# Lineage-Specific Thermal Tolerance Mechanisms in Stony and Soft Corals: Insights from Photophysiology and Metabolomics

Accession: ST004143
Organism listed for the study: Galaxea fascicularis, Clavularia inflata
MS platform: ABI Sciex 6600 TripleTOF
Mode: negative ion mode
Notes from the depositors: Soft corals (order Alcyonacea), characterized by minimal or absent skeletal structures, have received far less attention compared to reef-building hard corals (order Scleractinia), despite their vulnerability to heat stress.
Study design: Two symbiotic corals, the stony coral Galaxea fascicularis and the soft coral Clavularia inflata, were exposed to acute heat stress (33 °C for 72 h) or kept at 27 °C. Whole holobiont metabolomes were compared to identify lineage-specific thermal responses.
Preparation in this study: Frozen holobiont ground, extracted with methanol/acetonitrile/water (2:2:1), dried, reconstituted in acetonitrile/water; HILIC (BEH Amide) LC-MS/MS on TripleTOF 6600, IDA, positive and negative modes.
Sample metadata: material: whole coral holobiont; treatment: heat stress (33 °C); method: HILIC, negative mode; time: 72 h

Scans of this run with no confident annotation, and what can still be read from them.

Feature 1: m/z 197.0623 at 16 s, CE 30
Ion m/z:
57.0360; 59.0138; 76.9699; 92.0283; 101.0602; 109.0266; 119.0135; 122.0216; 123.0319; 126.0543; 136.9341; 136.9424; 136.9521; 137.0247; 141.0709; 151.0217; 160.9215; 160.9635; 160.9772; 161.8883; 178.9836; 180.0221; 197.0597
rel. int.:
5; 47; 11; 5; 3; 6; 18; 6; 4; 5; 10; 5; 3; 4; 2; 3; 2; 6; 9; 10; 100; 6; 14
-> Tentative composition C13H9O2-. A better scan would help confirm this. Much of the strong signal is not assigned to this ion. The spectrum may be mixed.

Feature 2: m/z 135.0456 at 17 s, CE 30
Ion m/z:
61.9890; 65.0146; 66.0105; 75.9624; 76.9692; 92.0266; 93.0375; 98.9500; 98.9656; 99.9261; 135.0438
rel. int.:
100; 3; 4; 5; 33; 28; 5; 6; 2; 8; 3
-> Tentative composition C8H7O2-. Much of the strong signal is not assigned to this ion. The spectrum may be mixed.

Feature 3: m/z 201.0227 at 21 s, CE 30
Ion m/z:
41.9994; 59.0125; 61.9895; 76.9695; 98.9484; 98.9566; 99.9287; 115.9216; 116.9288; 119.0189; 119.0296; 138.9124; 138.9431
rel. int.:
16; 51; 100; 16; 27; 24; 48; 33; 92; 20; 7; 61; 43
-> Reads as inorganic or metal-containing ion. The spectrum may be mixed.

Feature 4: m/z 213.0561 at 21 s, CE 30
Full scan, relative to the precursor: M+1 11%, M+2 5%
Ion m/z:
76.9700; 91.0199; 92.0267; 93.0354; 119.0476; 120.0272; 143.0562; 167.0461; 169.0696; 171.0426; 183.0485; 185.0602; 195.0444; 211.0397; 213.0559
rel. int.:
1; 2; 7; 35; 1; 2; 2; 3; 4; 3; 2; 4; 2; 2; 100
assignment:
-; -; -; C6H5O-; -; -; -; -; -; -; -; C12H9O2- (loss of CO); C13H7O2- (loss of H2O); -; C13H9O3- (precursor)
-> Tentatively 4,4'-Dihydroxybenzophenone, O=C(c1ccc(O)cc1)c1ccc(O)cc1 or a related isomer (C13H10O3, [M-H]-). Class: Benzene and substituted derivatives.
Structure candidates for C13H10O3 [M-H]-, most likely first: 4,4'-Dihydroxybenzophenone, O=C(c1ccc(O)cc1)c1ccc(O)cc1 0.37; (3-hydroxyphenyl)-(4-hydroxyphenyl)methanone, O=C(c1ccc(O)cc1)c1cccc(O)c1 0.25; none of these 0.38

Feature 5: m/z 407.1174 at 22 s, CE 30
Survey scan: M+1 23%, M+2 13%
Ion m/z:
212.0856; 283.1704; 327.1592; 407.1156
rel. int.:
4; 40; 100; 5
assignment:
-; C19H23O2-; C20H23O4- (loss of SO3); C20H23O7S- (precursor)
-> Likely formula C20H24O7S ([M-H]-, ion C20H23O7S-).

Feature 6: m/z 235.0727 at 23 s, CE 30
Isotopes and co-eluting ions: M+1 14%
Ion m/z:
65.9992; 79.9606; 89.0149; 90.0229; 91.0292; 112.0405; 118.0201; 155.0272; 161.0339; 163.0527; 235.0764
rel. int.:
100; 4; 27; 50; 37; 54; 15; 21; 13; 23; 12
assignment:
C3NO-; -; -; -; C5H3N2-; C5H6NO2-; -; -; C8H5N2O2- (loss of C3H6O2); C8H7N2O2- (loss of C3H4O2); -
-> Tentative composition C11H11N2O4-. Class: Carboxylic acids and derivatives.

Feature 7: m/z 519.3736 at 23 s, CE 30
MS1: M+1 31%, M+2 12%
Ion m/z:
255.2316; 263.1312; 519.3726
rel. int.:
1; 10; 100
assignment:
C16H31O2-; C15H19O4-; C31H51O6- (precursor)
-> Composition C31H51O6-; not identified further. A better scan would help confirm this.

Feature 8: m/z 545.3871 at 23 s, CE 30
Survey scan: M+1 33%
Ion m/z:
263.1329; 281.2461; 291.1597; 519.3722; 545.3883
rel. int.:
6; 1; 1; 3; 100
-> Tentative composition C33H53O6-. A better scan would help confirm this.

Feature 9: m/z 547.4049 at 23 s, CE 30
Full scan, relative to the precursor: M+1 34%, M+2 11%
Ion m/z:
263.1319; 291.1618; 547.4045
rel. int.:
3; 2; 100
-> Tentative composition C33H55O6-. A better scan would help confirm this.

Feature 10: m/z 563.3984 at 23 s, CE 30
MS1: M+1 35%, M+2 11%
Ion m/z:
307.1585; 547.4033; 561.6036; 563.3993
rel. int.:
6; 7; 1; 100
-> Tentative composition C33H55O7-. This ion alone may not settle the call.

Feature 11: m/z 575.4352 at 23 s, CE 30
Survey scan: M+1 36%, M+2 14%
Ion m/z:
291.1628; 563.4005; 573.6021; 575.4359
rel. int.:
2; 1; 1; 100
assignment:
C17H23O4-; -; -; C35H59O6- (precursor)
-> Tentative composition C35H59O6-. This ion alone may not settle the call.

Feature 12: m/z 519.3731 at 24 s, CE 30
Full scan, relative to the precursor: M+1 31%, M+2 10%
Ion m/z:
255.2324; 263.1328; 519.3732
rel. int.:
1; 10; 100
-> Composition C31H51O6-; not identified further. A better scan would help confirm this.

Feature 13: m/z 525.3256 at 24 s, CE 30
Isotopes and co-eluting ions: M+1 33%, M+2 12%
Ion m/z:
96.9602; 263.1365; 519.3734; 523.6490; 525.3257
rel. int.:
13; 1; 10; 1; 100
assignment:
HO4S-; -; -; -; C29H49O6S- (precursor)
-> Tentative composition C29H49O6S-. This ion alone may not settle the call.

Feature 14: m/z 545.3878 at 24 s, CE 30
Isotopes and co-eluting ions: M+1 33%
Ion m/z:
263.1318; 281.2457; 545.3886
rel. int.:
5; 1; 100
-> Tentative composition C33H53O6-. A better scan would help confirm this.

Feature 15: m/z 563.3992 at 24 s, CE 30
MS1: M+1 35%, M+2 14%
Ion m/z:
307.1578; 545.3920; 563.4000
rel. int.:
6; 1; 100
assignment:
C17H23O5-; -; C33H55O7- (precursor)
-> Tentative composition C33H55O7-. This ion alone may not settle the call.

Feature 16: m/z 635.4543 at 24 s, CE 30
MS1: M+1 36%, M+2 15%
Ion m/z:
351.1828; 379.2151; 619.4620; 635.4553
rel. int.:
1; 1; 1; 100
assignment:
C19H27O6-; C21H31O6-; -; C37H63O8- (precursor)
-> Tentative composition C37H63O8-. This ion alone may not settle the call.

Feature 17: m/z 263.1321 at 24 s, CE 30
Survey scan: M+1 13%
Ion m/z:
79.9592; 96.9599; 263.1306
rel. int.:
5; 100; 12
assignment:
-; HO4S-; C12H23O4S- (precursor)
-> Tentative composition C12H23O4S-. This ion alone may not settle the call.

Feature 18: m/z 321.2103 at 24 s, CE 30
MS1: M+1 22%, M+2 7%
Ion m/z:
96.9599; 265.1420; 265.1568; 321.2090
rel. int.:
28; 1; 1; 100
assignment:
HO4S-; -; -; C16H33O4S- (precursor)
-> Tentatively Hexadecyl sulfate, CCCCCCCCCCCCCCCCOS(=O)(=O)O or a related isomer (C16H34O4S, [M-H]-). Class: Organic sulfuric acids and derivatives. A better scan would help confirm this.
Structure candidates for C16H34O4S [M-H]-, most likely first: Hexadecyl sulfate, CCCCCCCCCCCCCCCCOS(=O)(=O)O 0.32; 2-hexyldecyl hydrogen sulfate, CCCCCCCCC(CCCCCC)COS(=O)(=O)O 0.04; 13-methylpentadecyl hydrogen sulfate, CCC(C)CCCCCCCCCCCCOS(=O)(=O)O 0.03; 8-methylpentadecyl hydrogen sulfate, CCCCCCCC(C)CCCCCCCOS(=O)(=O)O 0.03; 4-methylpentadecyl hydrogen sulfate, CCCCCCCCCCCC(C)CCCOS(=O)(=O)O 0.03; none of these 0.55

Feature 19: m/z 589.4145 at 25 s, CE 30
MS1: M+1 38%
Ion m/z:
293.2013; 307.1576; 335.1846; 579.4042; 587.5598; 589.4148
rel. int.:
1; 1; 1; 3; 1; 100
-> Tentative composition C35H57O7-. A better scan would help confirm this.
